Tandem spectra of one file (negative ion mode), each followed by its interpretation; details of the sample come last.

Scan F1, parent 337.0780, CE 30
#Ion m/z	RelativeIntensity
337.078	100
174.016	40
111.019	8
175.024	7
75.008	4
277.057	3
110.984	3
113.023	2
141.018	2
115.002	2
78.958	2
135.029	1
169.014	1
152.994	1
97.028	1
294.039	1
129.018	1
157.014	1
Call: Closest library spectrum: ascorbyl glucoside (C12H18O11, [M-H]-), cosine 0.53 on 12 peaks; too weak to name it. Formula: undetermined. Precursor loses C6H10O5 to 175.024. By mass alone: 115.002 C4H3O4-, 113.023 C5H5O3-, 75.008 C2H3O3-. Elutes at 474 s.

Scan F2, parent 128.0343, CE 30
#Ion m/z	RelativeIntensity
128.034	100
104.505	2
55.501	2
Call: Best ion formula, uncertain: C5H6NO3-. A better scan would help confirm this. Elutes at 471 s.

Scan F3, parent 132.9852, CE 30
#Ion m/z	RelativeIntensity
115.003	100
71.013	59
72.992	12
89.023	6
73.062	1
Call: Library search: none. Formula: undetermined. The spectrum may be mixed. Elutes at 480 s.

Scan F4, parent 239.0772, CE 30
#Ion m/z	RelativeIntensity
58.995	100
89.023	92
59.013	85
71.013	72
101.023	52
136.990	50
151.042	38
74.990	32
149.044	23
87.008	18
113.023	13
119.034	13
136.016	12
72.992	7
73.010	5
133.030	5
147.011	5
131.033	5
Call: Best ion formula, uncertain: C8H15O8-. Elutes at 485 s.
Annotated peaks: 59.013: C2H3O2-; 71.013: C3H3O2-; 72.992: C2HO3-; 87.008: C3H3O3-; 89.023: C3H5O3-; 101.023: C4H5O3-; 113.023: C5H5O3-; 119.034: C4H7O4-; 131.033: C5H7O4-; 136.016: C7H4O3-•; 149.044: C5H9O5- loss of C3H6O3

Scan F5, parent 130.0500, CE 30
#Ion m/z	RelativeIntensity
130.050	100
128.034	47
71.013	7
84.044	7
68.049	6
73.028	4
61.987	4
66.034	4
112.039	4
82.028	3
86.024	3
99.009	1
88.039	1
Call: Composition C5H8NO3-; not identified further. Elutes at 478 s.

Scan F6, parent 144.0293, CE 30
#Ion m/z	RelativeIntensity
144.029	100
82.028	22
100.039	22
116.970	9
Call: C5H6NO4-; most likely C5H7NO4 as [M-H]-. No structure assigned. A better scan would help confirm this. Elutes at 477 s.
Annotated peaks: 82.028: C4H4NO- loss of CH2O3; 100.039: C4H6NO2- loss of CO2; 144.029: C5H6NO4- (precursor)

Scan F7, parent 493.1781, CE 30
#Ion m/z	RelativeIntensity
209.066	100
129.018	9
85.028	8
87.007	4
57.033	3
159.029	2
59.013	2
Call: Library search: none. Formula candidates: C18H29N4O12- 0.21. By mass alone: 85.028 C4H5O2-. Elutes at 483 s.

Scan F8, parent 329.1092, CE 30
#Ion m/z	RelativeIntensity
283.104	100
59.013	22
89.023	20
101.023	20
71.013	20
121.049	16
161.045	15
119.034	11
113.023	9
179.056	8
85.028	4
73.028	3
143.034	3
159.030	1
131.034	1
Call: Composition C11H21O11-; not identified further. Elutes at 482 s.
Annotated peaks: 59.013: C2H3O2-; 71.013: C3H3O2-; 89.023: C3H5O3-; 101.023: C4H5O3-; 113.023: C5H5O3-; 119.034: C4H7O4-; 121.049: C4H9O4-; 161.045: C6H9O5-

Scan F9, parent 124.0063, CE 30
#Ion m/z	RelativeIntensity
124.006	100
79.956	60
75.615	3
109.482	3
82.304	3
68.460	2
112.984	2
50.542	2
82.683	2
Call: Reads as inorganic or metal-containing ion. A better scan would help confirm this. Elutes at 494 s.

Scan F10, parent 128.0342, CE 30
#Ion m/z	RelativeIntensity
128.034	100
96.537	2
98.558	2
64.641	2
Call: Best ion formula, uncertain: C5H6NO3-. A better scan would help confirm this. Elutes at 489 s.

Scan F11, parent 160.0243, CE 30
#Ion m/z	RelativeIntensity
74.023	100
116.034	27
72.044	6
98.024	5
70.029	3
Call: C5H6NO5-; most likely C5H7NO5 as [M-H]-. No structure assigned. Class: Carboxylic acids and derivatives. Elutes at 489 s.
Annotated peaks: 72.044: C3H6NO- loss of C2O4; 74.023: C2H4NO2- loss of C3H2O3; 98.024: C4H4NO2- loss of CH2O3; 116.034: C4H6NO3- loss of CO2
Chance of each structure for C5H7NO5 [M-H]-: 2-acetamidopropanedioic acid, CC(=O)NC(C(=O)O)C(=O)O, p=15%; 3-(carboxymethylamino)-3-oxopropanoic acid, O=C(O)CNC(=O)CC(=O)O, p=7%; not listed, p=78%

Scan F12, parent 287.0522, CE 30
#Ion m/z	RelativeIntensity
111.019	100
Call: Best ion formula, uncertain: C10H11N2O8-. A better scan would help confirm this. Elutes at 479 s.
Annotated peaks: 111.019: C4H3N2O2-

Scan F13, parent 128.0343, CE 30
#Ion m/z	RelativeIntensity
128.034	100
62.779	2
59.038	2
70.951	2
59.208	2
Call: Composition C5H6NO3-; not identified further. A better scan would help confirm this. Elutes at 482 s.

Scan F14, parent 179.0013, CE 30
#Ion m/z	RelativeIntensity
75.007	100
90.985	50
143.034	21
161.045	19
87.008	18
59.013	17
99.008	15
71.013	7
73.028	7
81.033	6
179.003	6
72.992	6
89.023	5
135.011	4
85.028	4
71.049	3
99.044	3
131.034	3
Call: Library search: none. Formula candidates: C5H7O5S- 0.85. The first would be C5H8O5S as [M-H]-. If C5H7O5S-: assigned ions: 135.011 C4H7O3S-, 99.008 C4H3O3-, 90.985 C2H3O2S-, 89.023 C3H5O3-, 87.008 C3H3O3-, 81.033 C5H5O-, 75.007 C2H3O3-, 73.028 C3H5O2-, 72.992 C2HO3-, 71.013 C3H3O2-, 59.013 C2H3O2-. The spectrum may be mixed. Elutes at 479 s.

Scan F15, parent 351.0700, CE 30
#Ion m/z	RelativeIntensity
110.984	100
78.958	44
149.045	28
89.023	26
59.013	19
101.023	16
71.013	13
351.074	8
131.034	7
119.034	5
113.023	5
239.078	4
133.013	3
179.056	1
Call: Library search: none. Formula candidates: C9H20O12P- 0.70; C10H16N4O8P- 0.29. The first would be C9H21O12P as [M-H]-. If C9H20O12P-: fragments: 149.045 C5H9O5-, 131.034 C5H7O4-, 119.034 C4H7O4-, 113.023 C5H5O3-, 110.984 CH4O4P-, 101.023 C4H5O3-, 89.023 C3H5O3-, 78.958 O3P-, 71.013 C3H3O2-, 59.013 C2H3O2-. Elutes at 485 s.

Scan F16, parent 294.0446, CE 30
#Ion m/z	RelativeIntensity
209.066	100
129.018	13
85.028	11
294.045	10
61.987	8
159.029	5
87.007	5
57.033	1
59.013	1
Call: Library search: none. Formula candidates: C13H12NO5S- 0.88. The first would be C13H13NO5S as [M-H]-. If C13H12NO5S-: assigned ions: 159.029 C6H7O5-, 129.018 C5H5O4-, 87.007 C3H3O3-, 85.028 C4H5O2-. Elutes at 476 s.

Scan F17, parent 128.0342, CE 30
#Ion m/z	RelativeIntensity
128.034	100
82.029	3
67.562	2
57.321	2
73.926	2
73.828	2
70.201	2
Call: Best ion formula, uncertain: C5H6NO3-. A better scan would help confirm this. Elutes at 475 s.

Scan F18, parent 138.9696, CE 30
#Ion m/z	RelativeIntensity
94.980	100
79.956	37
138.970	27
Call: Likely Sulfoacetic acid, O=C(O)CS(=O)(=O)O (C2H4O5S, [M-H]-). Class: Organic sulfonic acids and derivatives. Elutes at 490 s.
Annotated peaks: 94.980: CH3O3S- loss of CO2; 138.970: C2H3O5S- (precursor)
Chance of each structure for C2H4O5S [M-H]-: Sulfoacetic acid, O=C(O)CS(=O)(=O)O, p=80%; not listed, p=20%

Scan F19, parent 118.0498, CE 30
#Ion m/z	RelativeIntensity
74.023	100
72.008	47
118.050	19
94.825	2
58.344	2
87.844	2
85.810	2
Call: Best structure, with high confidence: threonine, CC(O)C(N)C(=O)O (C4H9NO3, [M-H]-). Class: Carboxylic acids and derivatives. Elutes at 490 s.
Annotated peaks: 72.008: C2H2NO2- loss of C2H6O; 74.023: C2H4NO2- glycinate; 118.050: C4H8NO3- (precursor)
Chance of each structure for C4H9NO3 [M-H]-: threonine, CC(O)C(N)C(=O)O, p=93%; not listed, p=7%

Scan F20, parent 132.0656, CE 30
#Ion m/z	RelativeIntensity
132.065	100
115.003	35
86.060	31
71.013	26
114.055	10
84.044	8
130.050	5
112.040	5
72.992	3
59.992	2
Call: Composition C5H10NO3-; not identified further. Class: Carboxylic acids and derivatives. Elutes at 493 s.
Annotated peaks: 71.013: C3H3O2- loss of C2H7NO; 72.992: C2HO3- loss of C3H9N; 84.044: C4H6NO- loss of CH4O2; 86.060: C4H8NO- loss of CH2O2; 114.055: C5H8NO2- loss of H2O; 132.065: C5H10NO3- (precursor)

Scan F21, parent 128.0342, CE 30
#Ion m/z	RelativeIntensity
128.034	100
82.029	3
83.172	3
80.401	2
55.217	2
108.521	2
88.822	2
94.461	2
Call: Composition C5H6NO3-; not identified further. A better scan would help confirm this. Elutes at 486 s.

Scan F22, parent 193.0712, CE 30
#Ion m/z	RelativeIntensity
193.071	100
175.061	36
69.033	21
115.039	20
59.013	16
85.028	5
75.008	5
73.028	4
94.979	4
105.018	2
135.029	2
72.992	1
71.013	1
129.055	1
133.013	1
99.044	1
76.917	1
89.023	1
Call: Best ion formula, uncertain: C7H13O6-. Elutes at 475 s.
Annotated peaks: 59.013: C2H3O2-; 69.033: C4H5O-; 73.028: C3H5O2-; 75.008: C2H3O3-; 85.028: C4H5O2-; 105.018: C3H5O4- loss of C4H8O2; 115.039: C5H7O3- loss of C2H6O3; 135.029: C4H7O5- loss of C3H6O; 175.061: C7H11O5- loss of H2O; 193.071: C7H13O6- (precursor)
Chance of each structure for C7H14O6 [M-H]-: 2,4,6,7-tetrahydroxyheptanoic acid, O=C(O)C(O)CC(O)CC(O)CO, p=28%; 3,5,6,7-tetrahydroxyheptanoic acid, O=C(O)CC(O)CC(O)C(O)CO, p=9%; 4,5,6,7-tetrahydroxyheptanoic acid, O=C(O)CCC(O)C(O)C(O)CO, p=8%; 2,5,6,7-tetrahydroxyheptanoic acid, O=C(O)C(O)CCC(O)C(O)CO, p=6%; 2,3,4,6-tetrahydroxy-5-methylhexanoic acid, CC(CO)C(O)C(O)C(O)C(=O)O, p=3%; not listed, p=46%

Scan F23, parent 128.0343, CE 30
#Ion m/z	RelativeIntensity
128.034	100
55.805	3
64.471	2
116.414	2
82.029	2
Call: Composition C5H6NO3-; not identified further. A better scan would help confirm this. Elutes at 493 s.

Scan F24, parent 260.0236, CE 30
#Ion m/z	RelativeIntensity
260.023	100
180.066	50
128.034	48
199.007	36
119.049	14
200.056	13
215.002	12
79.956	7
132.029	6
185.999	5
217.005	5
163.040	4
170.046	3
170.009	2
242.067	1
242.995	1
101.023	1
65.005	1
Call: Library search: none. Formula candidates: C9H10NO6S- 0.88. The first would be C9H11NO6S as [M-H]-. If C9H10NO6S-: assigned ions: 199.007 C8H7O4S-, 180.066 C9H10NO3-, 163.040 C9H7O3-, 132.029 C4H6NO4-, 128.034 C5H6NO3-, 119.049 C8H7O-. Precursor loses SO3 to 180.066. Elutes at 466 s.

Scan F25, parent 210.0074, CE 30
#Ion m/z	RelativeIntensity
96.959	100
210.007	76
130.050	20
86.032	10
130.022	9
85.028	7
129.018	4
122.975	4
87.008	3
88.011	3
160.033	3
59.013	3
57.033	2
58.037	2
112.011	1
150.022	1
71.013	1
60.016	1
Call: C5H8NO6S-; most likely C5H9NO6S as [M-H]-. No structure assigned. The spectrum may be mixed. Elutes at 483 s.
Annotated peaks: 85.028: C4H5O2-; 96.959: HO4S-; 122.975: C2H3O4S- loss of C3H5NO2; 129.018: C5H5O4- loss of H3NO2S; 130.050: C5H8NO3- loss of SO3; 210.007: C5H8NO6S- (precursor)

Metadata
Organism: Arabidopsis thaliana
MS platform: Thermo Q Exactive HF hybrid Orbitrap
Sample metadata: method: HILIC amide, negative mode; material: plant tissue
Data set: Arabidopsis Nit1 knockout metabolomics
